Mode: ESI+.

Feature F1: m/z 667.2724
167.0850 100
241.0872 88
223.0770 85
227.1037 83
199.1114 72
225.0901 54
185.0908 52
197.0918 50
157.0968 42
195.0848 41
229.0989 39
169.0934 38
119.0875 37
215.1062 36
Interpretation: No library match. No formula scored well. Observed at 6.1 min.

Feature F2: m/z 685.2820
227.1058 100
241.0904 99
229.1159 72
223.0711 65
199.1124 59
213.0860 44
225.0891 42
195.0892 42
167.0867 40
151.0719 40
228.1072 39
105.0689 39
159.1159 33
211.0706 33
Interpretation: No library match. No formula scored well. Small ions: 159.1159 C12H15+. Observed at 6.2 min.

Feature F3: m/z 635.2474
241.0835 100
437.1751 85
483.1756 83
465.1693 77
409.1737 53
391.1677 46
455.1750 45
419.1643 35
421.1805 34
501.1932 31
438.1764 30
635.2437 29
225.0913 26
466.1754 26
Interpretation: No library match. No formula scored well. Observed at 6.8 min.

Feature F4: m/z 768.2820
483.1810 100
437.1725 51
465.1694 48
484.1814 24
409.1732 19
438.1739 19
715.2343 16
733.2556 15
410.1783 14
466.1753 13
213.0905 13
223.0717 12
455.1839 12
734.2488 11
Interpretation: Tentative composition C39H46NO15+. A better scan would help confirm this. Confidence 0.72. Observed at 7.1 min.

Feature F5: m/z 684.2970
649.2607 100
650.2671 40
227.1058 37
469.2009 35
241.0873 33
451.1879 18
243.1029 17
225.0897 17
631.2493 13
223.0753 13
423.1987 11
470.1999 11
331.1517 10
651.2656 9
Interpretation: Ion formula C36H46NO12+; adduct and structure open. A better scan would help confirm this. Confidence 0.95. Observed at 8.5 min.

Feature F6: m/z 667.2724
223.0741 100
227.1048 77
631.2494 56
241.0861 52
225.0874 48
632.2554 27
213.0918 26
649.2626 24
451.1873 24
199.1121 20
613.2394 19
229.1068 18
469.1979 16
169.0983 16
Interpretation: Tentative composition C36H43O12+. Confidence 0.56. Observed at 8.7 min.

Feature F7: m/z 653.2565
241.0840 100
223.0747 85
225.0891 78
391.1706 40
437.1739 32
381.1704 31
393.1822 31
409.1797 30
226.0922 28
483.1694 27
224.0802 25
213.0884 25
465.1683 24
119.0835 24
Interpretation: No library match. No formula scored well. Observed at 9.3 min.

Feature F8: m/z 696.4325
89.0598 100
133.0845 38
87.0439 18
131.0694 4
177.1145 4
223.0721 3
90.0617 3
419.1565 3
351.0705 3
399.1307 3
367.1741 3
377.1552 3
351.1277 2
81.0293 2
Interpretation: Peaks explained: 133.0845 C6H13O3+, 89.0598 C4H9O2+, 87.0439 C4H7O2+. Likely HO-PEG15-OH, OCCOCCOCCOCCOCCOCCOCCOCCOCCOCCOCCOCCOCCOCCOCCO (C30H62O16, [M+NH4]+). Class: Organooxygen compounds. Confidence 0.85. Observed at 9.7 min.
Candidates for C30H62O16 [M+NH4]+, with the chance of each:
HO-PEG15-OH, OCCOCCOCCOCCOCCOCCOCCOCCOCCOCCOCCOCCOCCOCCOCCO, p=0.85
something else, p=0.15

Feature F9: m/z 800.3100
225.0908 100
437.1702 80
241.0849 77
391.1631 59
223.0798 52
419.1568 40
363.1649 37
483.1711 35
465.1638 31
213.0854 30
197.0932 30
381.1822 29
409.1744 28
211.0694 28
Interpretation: Tentative composition C40H50NO16+. A better scan would help confirm this. Confidence 0.82. Observed at 10.4 min.

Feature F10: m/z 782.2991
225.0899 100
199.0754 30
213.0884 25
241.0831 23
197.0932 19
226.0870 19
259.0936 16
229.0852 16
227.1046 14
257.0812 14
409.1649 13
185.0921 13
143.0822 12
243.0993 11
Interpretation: Tentative composition C40H48NO15+. Class: Prenol lipids. Confidence 0.57. Observed at 10.5 min.
Candidates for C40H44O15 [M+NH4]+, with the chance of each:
COC(=O)C(C)=C1C(=O)C(O)C2(C)C3=C1C14OC(=O)C5=C1CC1C(O)(COC(=O)C(C)=CCOC(=O)C(O)CC(=O)OC5)C5CC5C1(C)C4CC3(O)C1CC12, p=0.13
COC(=O)C(CO)=C1C(=O)C(O)C2(C)C3=C(CC4C5(OC(=O)C6=C5CC5C(O)(COC(=O)C(C)=CCOC(=O)C(O)CC(=O)OC6)C6CC6C54C)C13)C1CC12, p=0.08
COC(=O)C(C)=C1C(=O)C(O)C2(C)C3=C1C14OC(=O)C5=C1CC1C(O)(COC(=O)C=C(C)COC(=O)CCC(=O)OC5)C5CC5C1(C)C4CC3(OO)C1CC12, p=0.06
COC(=O)C(C)=C1C(=O)C(O)C2(C)C3=C1C14OC(=O)C5=C1CC1C(O)(COC(=O)C(C)=CCOC(=O)CCC(=O)OC5)C5CC5C1(C)C4CC3(OO)C1CC12, p=0.05
something else, p=0.68

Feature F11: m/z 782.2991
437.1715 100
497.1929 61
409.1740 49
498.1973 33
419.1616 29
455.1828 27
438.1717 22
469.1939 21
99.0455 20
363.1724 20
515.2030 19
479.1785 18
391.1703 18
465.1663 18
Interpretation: Tentative composition C40H48NO15+. Class: Prenol lipids. Confidence 0.78. Observed at 11.5 min.

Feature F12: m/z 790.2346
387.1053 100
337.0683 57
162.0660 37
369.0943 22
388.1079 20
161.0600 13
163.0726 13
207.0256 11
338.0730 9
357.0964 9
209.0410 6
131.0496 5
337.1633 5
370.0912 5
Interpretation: Tentative composition C40H40NO16+. This ion alone may not settle the call. Confidence 0.72. Observed at 12.9 min.

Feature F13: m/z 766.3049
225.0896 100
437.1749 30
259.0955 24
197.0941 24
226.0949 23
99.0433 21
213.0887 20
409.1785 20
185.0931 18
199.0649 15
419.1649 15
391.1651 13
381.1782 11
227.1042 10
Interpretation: Tentative composition C40H48NO14+. Confidence 0.59. Observed at 13.3 min.
Candidates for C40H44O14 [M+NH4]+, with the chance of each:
COC(=O)C(C)=C1C(=O)C(O)C2(C)C3=C1C14OC(=O)C5=C1CC1C(O)(COC(=O)C(C)=CCOC(=O)CCC(=O)OC5)C5CC5C1(C)C4CC3(O)C1CC12, p=0.09
spicachlorantin B, COC12OC(=O)C(C)=C1C1=C3C(O)(CC4C15OC(=O)C1=C5CC5C(O)(COC(=O)C(C)=CCOC(=O)CCC(=O)OC1)C1CC1C45C)C1CC1C3(C)C2O, p=0.08
COC(=O)C(CO)=C1C(=O)C(O)C2(C)C3=C(CC4C5(OC(=O)C6=C5CC5C(O)(COC(=O)C(C)=CCOC(=O)CCC(=O)OC6)C6CC6C54C)C13)C1CC12, p=0.07
COC(=O)C(C)=C1C(=O)C(O)C2(C)C3=C(C(O)C4C5(OC(=O)C6=C5CC5C(O)(COC(=O)C(C)=CCOC(=O)CCC(=O)OC6)C6CC6C54C)C13)C1CC12, p=0.06
something else, p=0.70

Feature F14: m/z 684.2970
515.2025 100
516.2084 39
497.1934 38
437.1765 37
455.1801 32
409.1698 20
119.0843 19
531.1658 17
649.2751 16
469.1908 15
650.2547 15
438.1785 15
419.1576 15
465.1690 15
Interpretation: Tentative composition C36H46NO12+. Observed at 13.7 min.

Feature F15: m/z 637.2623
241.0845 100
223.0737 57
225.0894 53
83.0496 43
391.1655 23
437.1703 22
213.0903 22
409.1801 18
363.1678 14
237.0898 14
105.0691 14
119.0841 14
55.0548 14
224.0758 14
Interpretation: Likely formula C35H40O11 ([M+H]+, ion C35H41O11+). Confidence 0.88. Observed at 14.2 min.
Candidates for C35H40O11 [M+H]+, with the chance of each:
chloramultilide D, CC=C(C)C(=O)OCC1(O)C2CC2C2(C)C3CC4(O)C5=C(C6=C(C)C(=O)OC6(O)C(O)C5(C)C5CC54)C34OC(=O)C(CO)=C4CC12, p=0.21
something else, p=0.79

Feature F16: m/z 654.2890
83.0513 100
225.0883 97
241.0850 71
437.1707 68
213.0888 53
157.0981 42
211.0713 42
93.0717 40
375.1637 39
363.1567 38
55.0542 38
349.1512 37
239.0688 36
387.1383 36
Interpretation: Tentative composition C35H44NO11+. This ion alone may not settle the call. Confidence 0.82. Observed at 14.3 min.

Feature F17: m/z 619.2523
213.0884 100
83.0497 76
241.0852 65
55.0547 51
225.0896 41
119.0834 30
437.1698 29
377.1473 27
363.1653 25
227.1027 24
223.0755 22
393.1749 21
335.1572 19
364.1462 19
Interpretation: Likely formula C35H38O10 ([M+H]+, ion C35H39O10+). A better scan would help confirm this. Confidence 0.88. Observed at 14.3 min.

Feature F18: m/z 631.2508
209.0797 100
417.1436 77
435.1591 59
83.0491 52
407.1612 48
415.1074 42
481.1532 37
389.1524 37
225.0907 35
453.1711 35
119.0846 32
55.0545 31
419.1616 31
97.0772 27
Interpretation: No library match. No formula scored well. Small ions: 119.0846 C9H11+, 55.0545 C4H7+. Observed at 14.6 min.

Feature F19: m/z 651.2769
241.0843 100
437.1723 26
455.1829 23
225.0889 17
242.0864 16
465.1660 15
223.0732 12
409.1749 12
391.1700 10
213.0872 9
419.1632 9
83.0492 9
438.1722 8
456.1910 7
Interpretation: Fragment formulas: 455.1829 C29H27O5+, 241.0843 C15H13O3+. Likely formula C36H42O11 ([M+H]+, ion C36H43O11+). Class: Prenol lipids. Confidence 0.86. Observed at 16.1 min.

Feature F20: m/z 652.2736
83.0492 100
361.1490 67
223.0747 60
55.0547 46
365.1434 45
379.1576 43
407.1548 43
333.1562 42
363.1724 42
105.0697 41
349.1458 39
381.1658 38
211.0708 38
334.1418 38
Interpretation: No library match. No formula scored well. Small ions: 105.0697 C8H9+, 55.0547 C4H7+. Observed at 16.3 min.

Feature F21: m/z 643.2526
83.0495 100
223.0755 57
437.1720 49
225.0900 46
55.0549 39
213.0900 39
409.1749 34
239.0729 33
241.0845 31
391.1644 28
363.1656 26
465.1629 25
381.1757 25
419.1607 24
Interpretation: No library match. No formula scored well. Small ions: 83.0495 C5H7O+, 55.0549 C4H7+. Observed at 16.8 min.

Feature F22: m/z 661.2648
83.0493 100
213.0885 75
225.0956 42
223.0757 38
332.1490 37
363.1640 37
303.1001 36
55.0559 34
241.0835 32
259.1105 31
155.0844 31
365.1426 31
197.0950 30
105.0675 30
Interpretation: Tentative composition C37H41O11+. This ion alone may not settle the call. Confidence 0.54. Observed at 16.9 min.

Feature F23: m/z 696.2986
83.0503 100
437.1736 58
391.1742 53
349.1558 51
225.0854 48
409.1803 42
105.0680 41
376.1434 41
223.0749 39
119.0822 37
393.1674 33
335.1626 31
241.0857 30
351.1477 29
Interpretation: Peaks explained: 391.1742 C21H27O7+, 349.1558 C26H21O+. Tentative composition C37H46NO12+. Confidence 0.57. Observed at 16.9 min.

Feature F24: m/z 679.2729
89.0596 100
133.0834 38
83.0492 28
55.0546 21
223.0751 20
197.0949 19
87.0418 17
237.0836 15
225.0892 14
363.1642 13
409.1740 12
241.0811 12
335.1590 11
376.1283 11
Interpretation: Likely formula C37H42O12 ([M+H]+, ion C37H43O12+). Class: Prenol lipids. A better scan would help confirm this. Confidence 0.80. Observed at 17.0 min.

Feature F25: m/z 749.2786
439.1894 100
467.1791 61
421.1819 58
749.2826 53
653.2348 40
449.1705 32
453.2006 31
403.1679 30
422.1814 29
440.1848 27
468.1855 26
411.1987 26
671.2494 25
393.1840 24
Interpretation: Tentative composition C40H45O14+. Confidence 0.57. Observed at 17.2 min.
Candidates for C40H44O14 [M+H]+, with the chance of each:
shizukaol H, COC(=O)C(C)=C1C(=O)C(O)C2(C)C3=C(CC4C5(OC(=O)C6=C5CC5C(O)(COC(=O)C=C(C)COC(=O)C(O)CC(=O)OC6)C6CC6C54C)C13)C1CC12, p=0.19
COC(=O)C(C)=C1C(=O)C(O)C2(C)C3=C(CC4C5(OC(=O)C6=C5CC5C(O)(COC(=O)C(C)=CCOC(=O)C(O)CC(=O)OC6)C6CC6C54C)C13)C1CC12, p=0.12
COC1=C2C(=O)C3(C)C4CC4C4=CC5C6(OC(=O)C7=C6CC6C(O)(COC(=O)C(C)CCOC(=O)CCC(=O)OC7)C7CC7C65C)C(C43O)C23OOC13C, p=0.08
COC(=O)C(C)=C1C(=O)C(O)C2(C)C3=C(CC4C5(OC(=O)C6=C5CC5C(CO)(OC(=O)C(C)=CCOC(=O)C(O)CC(=O)OC6)C6CC6C54C)C13)C1CC12, p=0.07
something else, p=0.54

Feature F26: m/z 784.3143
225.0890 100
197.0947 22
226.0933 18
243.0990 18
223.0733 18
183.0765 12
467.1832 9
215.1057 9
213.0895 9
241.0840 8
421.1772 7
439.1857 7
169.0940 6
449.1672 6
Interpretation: Likely formula C40H46O15 ([M+NH4]+, ion C40H50NO15+). A better scan would help confirm this. Confidence 0.89. Observed at 17.5 min.

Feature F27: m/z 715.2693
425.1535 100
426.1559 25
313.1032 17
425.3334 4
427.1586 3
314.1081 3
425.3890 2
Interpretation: Tentative composition C38H44NaO12+. Confidence 0.53. Observed at 17.9 min.

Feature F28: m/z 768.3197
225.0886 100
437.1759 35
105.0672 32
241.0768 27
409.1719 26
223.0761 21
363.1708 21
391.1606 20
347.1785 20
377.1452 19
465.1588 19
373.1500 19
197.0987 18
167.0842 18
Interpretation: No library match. No formula scored well. Observed at 18.0 min.

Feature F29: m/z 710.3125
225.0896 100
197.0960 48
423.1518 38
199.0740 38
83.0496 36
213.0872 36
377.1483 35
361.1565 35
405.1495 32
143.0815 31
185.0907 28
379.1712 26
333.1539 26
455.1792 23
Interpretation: Ion formula C38H48NO12+; adduct and structure open. Class: Prenol lipids. A better scan would help confirm this. Confidence 0.93. Observed at 18.1 min.

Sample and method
Species: Sarcandra hainanensis
MS platform: 6520B Q-TOF LC/MS
Material: plant extract
Title: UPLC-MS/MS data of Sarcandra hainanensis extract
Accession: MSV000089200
